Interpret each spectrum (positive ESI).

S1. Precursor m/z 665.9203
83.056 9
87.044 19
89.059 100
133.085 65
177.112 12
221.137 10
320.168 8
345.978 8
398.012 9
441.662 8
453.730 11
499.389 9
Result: No confident match or formula. The spectrum may be mixed. It comes off at 325 s. Collision energy 35.

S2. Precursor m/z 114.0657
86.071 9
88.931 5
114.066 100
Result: Likely formula C4H7N3O ([M+H]+, ion C4H8N3O+). This scan alone may not settle the call. It comes off at 326 s. Collision energy 35.
Ranked candidates for C4H7N3O [M+H]+: Creatinine, CN1CC(=O)NC1=N (0.31) | not listed (0.69)

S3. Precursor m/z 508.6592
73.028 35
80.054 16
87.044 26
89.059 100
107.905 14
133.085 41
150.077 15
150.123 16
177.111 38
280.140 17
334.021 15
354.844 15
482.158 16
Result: Unassigned. The spectrum may be mixed. It comes off at 326 s. Collision energy 35.

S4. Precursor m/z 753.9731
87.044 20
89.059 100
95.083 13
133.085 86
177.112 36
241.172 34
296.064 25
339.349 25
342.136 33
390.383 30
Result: Unknown. It comes off at 327 s. Collision energy 35.

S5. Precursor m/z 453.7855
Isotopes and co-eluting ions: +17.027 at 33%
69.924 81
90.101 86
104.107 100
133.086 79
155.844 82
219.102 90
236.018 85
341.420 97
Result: Reads as inorganic or metal-containing ion. This scan alone may not settle the call. It comes off at 327 s. Collision energy 35.

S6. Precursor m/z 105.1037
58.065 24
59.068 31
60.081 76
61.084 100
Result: Unknown. The spectrum may be mixed. It comes off at 327 s. Collision energy 35.

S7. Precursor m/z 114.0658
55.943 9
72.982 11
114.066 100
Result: Composition C4H8N3O+; not identified further. This scan alone may not settle the call. It comes off at 329 s. Collision energy 35.

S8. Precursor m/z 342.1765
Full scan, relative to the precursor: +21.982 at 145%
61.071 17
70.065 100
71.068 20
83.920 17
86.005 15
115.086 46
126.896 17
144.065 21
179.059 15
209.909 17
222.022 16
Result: Fragment formulas: 115.086 C5H11N2O+, 70.065 C4H8N+. Ion formula probably C14H24N5O5+. It comes off at 330 s. Collision energy 35.
Ranked candidates for C14H23N5O5 [M+H]+: CC(NC(=O)CNC=O)C(=O)NC(C)C(=O)N1CCCC1C(N)=O (in silico) (0.14) | not listed (0.86)

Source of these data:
Organism or sample type: Homo sapiens
Instrument: Obitrap ID-X Tribrid
Sample: decomposition stage: Fresh; material: tibial bone; clinical group: deceased body donor; method: HILIC, positive ESI, metabolomics; time: 2-10 days (fresh, pre-placement)
Project: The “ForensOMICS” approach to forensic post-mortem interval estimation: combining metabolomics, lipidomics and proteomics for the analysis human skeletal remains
